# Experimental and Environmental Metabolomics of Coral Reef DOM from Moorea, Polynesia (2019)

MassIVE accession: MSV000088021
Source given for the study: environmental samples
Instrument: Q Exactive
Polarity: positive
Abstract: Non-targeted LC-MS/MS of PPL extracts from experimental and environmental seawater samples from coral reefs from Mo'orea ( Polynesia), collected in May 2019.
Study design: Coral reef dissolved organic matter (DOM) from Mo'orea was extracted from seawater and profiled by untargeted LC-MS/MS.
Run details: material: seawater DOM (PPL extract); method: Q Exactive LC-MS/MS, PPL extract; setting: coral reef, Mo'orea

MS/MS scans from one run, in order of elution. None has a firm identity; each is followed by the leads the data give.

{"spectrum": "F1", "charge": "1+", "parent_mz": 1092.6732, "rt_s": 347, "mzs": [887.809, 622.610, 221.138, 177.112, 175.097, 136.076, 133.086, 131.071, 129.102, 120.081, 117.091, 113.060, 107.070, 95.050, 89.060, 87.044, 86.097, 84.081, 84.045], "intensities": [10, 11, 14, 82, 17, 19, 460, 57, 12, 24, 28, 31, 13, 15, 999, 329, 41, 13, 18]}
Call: [M+NH4]+ of C48H98O25, probably OCCOCCOCCOCCOCCOCCOCCOCCOCCOCCOCCOCCOCCOCCOCCOCCOCCOCCOCCOCCOCCOCCOCCOCCO. Confidence 0.71.
Chance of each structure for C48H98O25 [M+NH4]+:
  OCCOCCOCCOCCOCCOCCOCCOCCOCCOCCOCCOCCOCCOCCOCCOCCOCCOCCOCCOCCOCCOCCOCCOCCO, p=71%
  other, p=29%
Annotated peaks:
  177.112 = C8H17O4+ (piece *CCOCCOCCOCCO)
  133.086 = C6H13O3+ (piece *CCOCCOCCO)
  131.071 = C6H11O3+
  89.060 = C4H9O2+ (piece *CCOCCO)
  87.044 = C4H7O2+

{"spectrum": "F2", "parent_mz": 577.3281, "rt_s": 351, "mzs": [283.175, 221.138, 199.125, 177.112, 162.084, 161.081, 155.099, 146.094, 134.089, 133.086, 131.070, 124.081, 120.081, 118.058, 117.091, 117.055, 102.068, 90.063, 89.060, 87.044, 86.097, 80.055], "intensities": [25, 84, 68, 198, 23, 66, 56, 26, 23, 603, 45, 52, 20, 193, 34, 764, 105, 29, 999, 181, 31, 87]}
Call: Ion formula probably C24H50NO14+. The selected precursor is its M+1 isotope peak. Confidence 0.50.

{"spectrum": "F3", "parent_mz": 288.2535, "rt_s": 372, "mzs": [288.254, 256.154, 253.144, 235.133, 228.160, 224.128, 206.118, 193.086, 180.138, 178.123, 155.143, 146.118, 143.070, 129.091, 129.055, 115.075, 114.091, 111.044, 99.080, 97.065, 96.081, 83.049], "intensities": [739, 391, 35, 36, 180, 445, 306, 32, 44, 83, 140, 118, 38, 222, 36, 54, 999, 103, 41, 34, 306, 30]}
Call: Ion C16H34NO3+, likely [M+H]+ of C16H33NO3; structure open. Confidence 0.74.
Annotated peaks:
  288.254 = C16H34NO3+ precursor
  155.143 = C10H19O+
  146.118 = C7H16NO2+
  129.091 = C7H13O2+
  115.075 = C6H11O2+
  114.091 = C6H12NO+
  111.044 = C6H7O2+
  99.080 = C6H11O+
  96.081 = C6H10N+

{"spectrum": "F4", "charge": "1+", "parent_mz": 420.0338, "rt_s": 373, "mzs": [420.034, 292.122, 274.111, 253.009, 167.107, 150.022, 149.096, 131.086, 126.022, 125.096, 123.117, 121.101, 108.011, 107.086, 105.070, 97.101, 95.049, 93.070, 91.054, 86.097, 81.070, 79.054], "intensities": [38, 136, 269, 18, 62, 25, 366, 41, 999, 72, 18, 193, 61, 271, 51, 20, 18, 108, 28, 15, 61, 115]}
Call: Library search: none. No formula scored well. Small ions: 167.107 C10H15O2+, 149.096 C10H13O+, 125.096 C8H13O+, 121.101 C9H13+, 107.086 C8H11+, 105.070 C8H9+, 93.070 C7H9+, 81.070 C6H9+, 79.054 C6H7+.

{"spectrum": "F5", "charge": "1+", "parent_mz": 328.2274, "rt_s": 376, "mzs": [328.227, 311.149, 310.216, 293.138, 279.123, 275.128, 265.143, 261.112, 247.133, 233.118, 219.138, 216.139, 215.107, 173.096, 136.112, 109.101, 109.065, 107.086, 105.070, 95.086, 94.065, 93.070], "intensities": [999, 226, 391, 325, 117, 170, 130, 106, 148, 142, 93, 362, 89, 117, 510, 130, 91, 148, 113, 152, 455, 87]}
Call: Ion C21H30NO2+, likely [M+H]+ of C21H29NO2; structure open. Confidence 0.82.
Annotated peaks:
  328.227 = C21H30NO2+ precursor
  219.138 = C14H19O2+
  216.139 = C14H18NO+
  215.107 = C14H15O2+
  173.096 = C12H13O+
  136.112 = C9H14N+
  109.101 = C8H13+
  109.065 = C7H9O+
  107.086 = C8H11+
  105.070 = C8H9+
  95.086 = C7H11+
  94.065 = C6H8N+
  93.070 = C7H9+

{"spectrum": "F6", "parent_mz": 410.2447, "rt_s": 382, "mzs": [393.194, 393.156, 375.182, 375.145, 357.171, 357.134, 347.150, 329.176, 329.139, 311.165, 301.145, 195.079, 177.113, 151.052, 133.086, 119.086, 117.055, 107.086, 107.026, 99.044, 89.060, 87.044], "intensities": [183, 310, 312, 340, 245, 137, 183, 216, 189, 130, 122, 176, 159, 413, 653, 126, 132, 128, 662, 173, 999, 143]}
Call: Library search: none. No formula scored well. Small ions: 133.086 C6H13O3+, 119.086 C9H11+, 117.055 C5H9O3+, 107.086 C8H11+, 99.044 C5H7O2+, 89.060 C4H9O2+, 87.044 C4H7O2+. Possible markers: 133.086 (polyethylene glycol unit), 89.060 (polyethylene glycol unit).

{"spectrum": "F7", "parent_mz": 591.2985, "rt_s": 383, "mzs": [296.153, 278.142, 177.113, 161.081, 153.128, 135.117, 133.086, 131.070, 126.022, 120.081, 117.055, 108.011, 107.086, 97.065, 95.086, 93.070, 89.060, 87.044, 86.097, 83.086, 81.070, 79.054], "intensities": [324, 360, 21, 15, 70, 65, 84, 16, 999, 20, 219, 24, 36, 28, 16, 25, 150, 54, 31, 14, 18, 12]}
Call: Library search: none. No formula scored well. Small ions: 153.128 C10H17O+, 135.117 C10H15+, 133.086 C6H13O3+, 117.055 C5H9O3+, 89.060 C4H9O2+, 87.044 C4H7O2+. Possible markers: 89.060 (polyethylene glycol unit).

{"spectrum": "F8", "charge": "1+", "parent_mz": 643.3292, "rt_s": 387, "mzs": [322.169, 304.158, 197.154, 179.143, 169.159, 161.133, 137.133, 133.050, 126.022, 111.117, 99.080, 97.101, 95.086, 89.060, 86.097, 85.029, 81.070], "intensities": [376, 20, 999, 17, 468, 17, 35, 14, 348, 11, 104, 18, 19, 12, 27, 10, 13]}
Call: Ion C28H55N2O10S2+, likely [2M+H]+ of C14H27NO5S; structure open. Another ion of the same compound would help confirm this. Confidence 0.89.
Annotated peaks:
  322.169 = C14H28NO5S+
  197.154 = C12H21O2+
  169.159 = C11H21O+
  126.022 = C2H8NO3S+
  99.080 = C6H11O+

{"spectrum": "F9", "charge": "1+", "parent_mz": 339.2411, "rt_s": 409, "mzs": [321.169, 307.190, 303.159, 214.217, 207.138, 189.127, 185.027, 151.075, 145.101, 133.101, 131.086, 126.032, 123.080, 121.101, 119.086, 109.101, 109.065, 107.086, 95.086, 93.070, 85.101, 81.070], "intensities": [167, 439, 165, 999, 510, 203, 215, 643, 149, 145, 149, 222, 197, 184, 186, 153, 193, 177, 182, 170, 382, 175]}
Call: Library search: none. No formula scored well. Small ions: 145.101 C11H13+, 133.101 C10H13+, 131.086 C10H11+, 123.080 C8H11O+, 121.101 C9H13+, 119.086 C9H11+, 109.101 C8H13+, 109.065 C7H9O+, 107.086 C8H11+, 95.086 C7H11+, 93.070 C7H9+, 85.101 C6H13+, 81.070 C6H9+.

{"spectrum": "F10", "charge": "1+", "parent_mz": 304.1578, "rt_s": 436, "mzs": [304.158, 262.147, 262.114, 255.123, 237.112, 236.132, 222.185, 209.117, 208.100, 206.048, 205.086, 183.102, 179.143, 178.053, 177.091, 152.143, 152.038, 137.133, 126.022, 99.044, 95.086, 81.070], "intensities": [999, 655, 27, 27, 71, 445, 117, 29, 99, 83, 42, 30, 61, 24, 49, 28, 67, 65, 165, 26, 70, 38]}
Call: Ion formula probably C14H26NO4S+. Confidence 0.65.
Annotated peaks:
  304.158 = C14H26NO4S+ precursor
  262.147 = C12H24NO3S+ (loss of C2H2O)
  236.132 = C10H22NO3S+ (loss of C4H4O)
  222.185 = C14H24NO+ (loss of H2O3S)
  209.117 = C12H17O3+ (loss of C2H9NOS)
  208.100 = C8H18NO3S+ (loss of C6H8O)
  206.048 = C7H12NO4S+ (loss of C7H14)
  183.102 = C10H15O3+
  179.143 = C12H19O+
  177.091 = C11H13O2+
  152.143 = C10H18N+
  152.038 = C4H10NO3S+
  137.133 = C10H17+
  126.022 = C2H8NO3S+
  95.086 = C7H11+
  81.070 = C6H9+

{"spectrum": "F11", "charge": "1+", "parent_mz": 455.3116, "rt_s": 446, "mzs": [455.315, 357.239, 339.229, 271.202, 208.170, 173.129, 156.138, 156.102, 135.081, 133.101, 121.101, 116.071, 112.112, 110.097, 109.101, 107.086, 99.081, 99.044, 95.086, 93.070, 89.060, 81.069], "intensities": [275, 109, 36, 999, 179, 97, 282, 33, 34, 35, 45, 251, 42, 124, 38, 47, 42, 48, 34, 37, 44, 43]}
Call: Ion C24H43N2O6+, likely [M+H]+ of C24H42N2O6; structure open. Confidence 0.79.
Annotated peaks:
  455.315 = C24H43N2O6+ precursor
  357.239 = C18H33N2O5+ (loss of C6H10O)
  271.202 = C14H27N2O3+
  208.170 = C13H22NO+
  173.129 = C8H17N2O2+
  156.138 = C9H18NO+
  121.101 = C9H13+
  116.071 = C5H10NO2+
  112.112 = C7H14N+
  110.097 = C7H12N+
  107.086 = C8H11+
  99.081 = C6H11O+
  99.044 = C5H7O2+
  81.069 = C6H9+

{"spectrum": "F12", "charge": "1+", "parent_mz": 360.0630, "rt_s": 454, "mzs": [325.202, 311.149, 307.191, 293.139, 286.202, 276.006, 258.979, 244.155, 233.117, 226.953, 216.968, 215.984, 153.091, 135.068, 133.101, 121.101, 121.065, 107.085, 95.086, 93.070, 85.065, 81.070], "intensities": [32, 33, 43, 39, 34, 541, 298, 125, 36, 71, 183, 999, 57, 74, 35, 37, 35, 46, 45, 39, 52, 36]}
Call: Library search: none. Tentative formulas, best first: C18H15ClNO5+ (78% of fragment height). Small ions: 85.065 C5H9O+.

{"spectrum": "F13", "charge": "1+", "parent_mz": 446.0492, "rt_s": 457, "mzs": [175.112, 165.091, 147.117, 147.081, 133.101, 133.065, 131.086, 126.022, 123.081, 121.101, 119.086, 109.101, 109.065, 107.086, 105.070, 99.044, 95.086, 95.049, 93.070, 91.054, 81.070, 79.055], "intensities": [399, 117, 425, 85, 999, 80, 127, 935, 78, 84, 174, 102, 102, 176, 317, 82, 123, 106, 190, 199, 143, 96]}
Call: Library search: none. No formula scored well. Small ions: 165.091 C10H13O2+, 147.117 C11H15+, 133.101 C10H13+, 131.086 C10H11+, 123.081 C8H11O+, 121.101 C9H13+, 119.086 C9H11+, 109.101 C8H13+, 109.065 C7H9O+, 107.086 C8H11+, 105.070 C8H9+, 99.044 C5H7O2+, 95.086 C7H11+, 95.049 C6H7O+, 93.070 C7H9+, 91.054 C7H7+, 81.070 C6H9+, 79.055 C6H7+. Possible markers: 91.054 (benzyl or tropylium).

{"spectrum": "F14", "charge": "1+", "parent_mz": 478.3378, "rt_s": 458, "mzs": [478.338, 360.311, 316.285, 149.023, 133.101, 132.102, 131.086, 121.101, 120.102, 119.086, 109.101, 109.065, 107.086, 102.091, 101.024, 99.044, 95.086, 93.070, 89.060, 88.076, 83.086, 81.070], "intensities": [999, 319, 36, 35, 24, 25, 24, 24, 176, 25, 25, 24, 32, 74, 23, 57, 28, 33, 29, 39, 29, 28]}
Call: Ion formula probably C24H48NO8+. Another ion of the same compound would help confirm this. Confidence 0.86.
Annotated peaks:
  478.338 = C24H48NO8+ precursor
  360.311 = C20H42NO4+
  316.285 = C18H38NO3+
  149.023 = C8H5O3+
  133.101 = C10H13+
  132.102 = C6H14NO2+
  131.086 = C10H11+
  121.101 = C9H13+
  120.102 = C5H14NO2+
  119.086 = C9H11+
  109.101 = C8H13+
  109.065 = C7H9O+
  107.086 = C8H11+
  102.091 = C5H12NO+
  101.024 = C4H5O3+
  99.044 = C5H7O2+
  95.086 = C7H11+
  93.070 = C7H9+
  89.060 = C4H9O2+
  88.076 = C4H10NO+
  83.086 = C6H11+
  81.070 = C6H9+

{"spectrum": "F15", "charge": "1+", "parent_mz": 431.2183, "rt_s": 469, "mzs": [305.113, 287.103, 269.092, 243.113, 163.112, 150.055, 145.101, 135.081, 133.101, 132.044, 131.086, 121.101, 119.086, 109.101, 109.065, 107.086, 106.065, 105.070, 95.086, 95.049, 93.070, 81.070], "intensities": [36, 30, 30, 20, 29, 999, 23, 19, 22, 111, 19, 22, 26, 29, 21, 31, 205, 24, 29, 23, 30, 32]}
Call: Ion C23H31N2O6+, likely [M+H]+ of C23H30N2O6; structure open. Confidence 0.89.
Chance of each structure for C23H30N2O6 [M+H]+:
  O=C(Nc1ccc(Cc2ccc(NC(=O)OCCCCO)cc2)cc1)OCCCCO, p=11%
  CC(C)(CO)OC(=O)Nc1ccc(Cc2ccc(NC(=O)OC(C)(C)CO)cc2)cc1 (in silico), p=3%
  other, p=86%
Annotated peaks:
  150.055 = C8H8NO2+
  132.044 = C8H6NO+
  106.065 = C7H8N+

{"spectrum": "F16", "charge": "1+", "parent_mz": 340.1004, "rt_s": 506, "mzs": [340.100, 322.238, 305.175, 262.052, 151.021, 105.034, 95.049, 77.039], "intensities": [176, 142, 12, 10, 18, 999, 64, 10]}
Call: Ion formula probably C19H18NO3S+. Confidence 0.74.
Annotated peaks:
  340.100 = C19H18NO3S+ precursor
  105.034 = C7H5O+
  95.049 = C6H7O+

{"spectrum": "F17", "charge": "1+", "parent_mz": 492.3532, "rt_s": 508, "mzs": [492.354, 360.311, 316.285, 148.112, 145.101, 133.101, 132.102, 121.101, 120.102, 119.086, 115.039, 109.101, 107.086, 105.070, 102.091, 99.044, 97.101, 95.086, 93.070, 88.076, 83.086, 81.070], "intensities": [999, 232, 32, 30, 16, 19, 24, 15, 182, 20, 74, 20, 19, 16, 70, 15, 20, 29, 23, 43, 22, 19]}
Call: Ion formula probably C25H50NO8+. Confidence 0.54.
Annotated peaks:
  492.354 = C25H50NO8+ precursor
  360.311 = C20H42NO4+
  316.285 = C18H38NO3+
  148.112 = C10H14N+
  145.101 = C11H13+
  133.101 = C10H13+
  132.102 = C6H14NO2+
  121.101 = C9H13+
  120.102 = C5H14NO2+
  119.086 = C9H11+
  115.039 = C5H7O3+
  109.101 = C8H13+
  107.086 = C8H11+
  105.070 = C8H9+
  102.091 = C5H12NO+
  99.044 = C5H7O2+
  97.101 = C7H13+
  95.086 = C7H11+
  93.070 = C7H9+
  88.076 = C4H10NO+
  83.086 = C6H11+
  81.070 = C6H9+

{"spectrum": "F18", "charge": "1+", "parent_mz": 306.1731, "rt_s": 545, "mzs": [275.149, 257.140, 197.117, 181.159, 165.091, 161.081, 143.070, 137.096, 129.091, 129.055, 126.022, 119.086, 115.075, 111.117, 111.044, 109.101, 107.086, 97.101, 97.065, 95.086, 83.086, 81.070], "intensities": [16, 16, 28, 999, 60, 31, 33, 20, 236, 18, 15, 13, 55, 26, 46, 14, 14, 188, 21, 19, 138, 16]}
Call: Ion formula probably C14H28NO4S+. Confidence 0.81.
Annotated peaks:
  181.159 = C12H21O+
  165.091 = C10H13O2+
  129.091 = C7H13O2+
  115.075 = C6H11O2+
  111.044 = C6H7O2+
  97.101 = C7H13+
  83.086 = C6H11+

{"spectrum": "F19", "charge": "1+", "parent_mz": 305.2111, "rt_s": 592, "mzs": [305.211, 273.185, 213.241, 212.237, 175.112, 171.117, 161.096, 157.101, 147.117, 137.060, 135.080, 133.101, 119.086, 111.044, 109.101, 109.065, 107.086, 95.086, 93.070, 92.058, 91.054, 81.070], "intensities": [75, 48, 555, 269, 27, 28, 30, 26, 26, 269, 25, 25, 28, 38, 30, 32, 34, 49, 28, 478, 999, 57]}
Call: Ion formula C19H29O3+; adduct and structure open.

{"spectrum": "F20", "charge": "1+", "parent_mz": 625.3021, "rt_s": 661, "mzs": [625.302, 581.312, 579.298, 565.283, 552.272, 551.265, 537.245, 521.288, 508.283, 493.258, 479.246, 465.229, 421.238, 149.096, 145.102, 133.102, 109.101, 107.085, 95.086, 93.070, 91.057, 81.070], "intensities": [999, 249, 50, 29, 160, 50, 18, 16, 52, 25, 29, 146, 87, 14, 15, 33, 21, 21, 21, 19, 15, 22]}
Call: Ion C36H41N4O6+, likely [M+H]+ of C36H40N4O6; structure open. Confidence 0.84.
Annotated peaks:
  625.302 = C36H41N4O6+ precursor
  581.312 = C35H41N4O4+ (loss of CO2)
  579.298 = C35H39N4O4+ (loss of CH2O2)
  552.272 = C33H36N4O4+•
  551.265 = C33H35N4O4+ (loss of C3H6O2)
  479.246 = C32H33NO3+•
  149.096 = C10H13O+
  145.102 = C11H13+
  133.102 = C10H13+
  109.101 = C8H13+
  107.085 = C8H11+
  95.086 = C7H11+
  93.070 = C7H9+
  81.070 = C6H9+

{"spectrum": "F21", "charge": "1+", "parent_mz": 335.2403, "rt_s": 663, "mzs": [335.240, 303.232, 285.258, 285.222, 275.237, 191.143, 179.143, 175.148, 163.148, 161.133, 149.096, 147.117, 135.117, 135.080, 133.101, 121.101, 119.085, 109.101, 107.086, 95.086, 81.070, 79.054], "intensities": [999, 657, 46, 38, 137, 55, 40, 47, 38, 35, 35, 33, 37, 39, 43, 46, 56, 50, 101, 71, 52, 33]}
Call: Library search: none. No formula scored well. Small ions: 163.148 C12H19+, 161.133 C12H17+, 149.096 C10H13O+, 135.117 C10H15+, 135.080 C9H11O+, 133.101 C10H13+, 121.101 C9H13+, 119.085 C9H11+, 109.101 C8H13+, 107.086 C8H11+, 95.086 C7H11+, 81.070 C6H9+, 79.054 C6H7+.

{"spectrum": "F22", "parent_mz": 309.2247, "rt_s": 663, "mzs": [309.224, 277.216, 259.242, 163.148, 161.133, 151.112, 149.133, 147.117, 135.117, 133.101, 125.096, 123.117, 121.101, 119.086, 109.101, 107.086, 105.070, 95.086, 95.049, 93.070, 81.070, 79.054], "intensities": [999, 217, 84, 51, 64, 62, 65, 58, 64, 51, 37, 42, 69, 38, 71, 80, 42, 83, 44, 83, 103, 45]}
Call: Ion formula probably C19H33OS+. A better scan would help confirm this. Confidence 0.87.
Annotated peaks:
  309.224 = C19H33OS+ precursor
  259.242 = C19H31+ (loss of H2OS)
  163.148 = C12H19+
  161.133 = C12H17+
  151.112 = C10H15O+
  149.133 = C11H17+
  147.117 = C11H15+
  135.117 = C10H15+
  133.101 = C10H13+
  125.096 = C8H13O+
  123.117 = C9H15+
  121.101 = C9H13+
  119.086 = C9H11+
  109.101 = C8H13+
  107.086 = C8H11+
  105.070 = C8H9+
  95.086 = C7H11+
  95.049 = C6H7O+
  93.070 = C7H9+
  81.070 = C6H9+
  79.054 = C6H7+
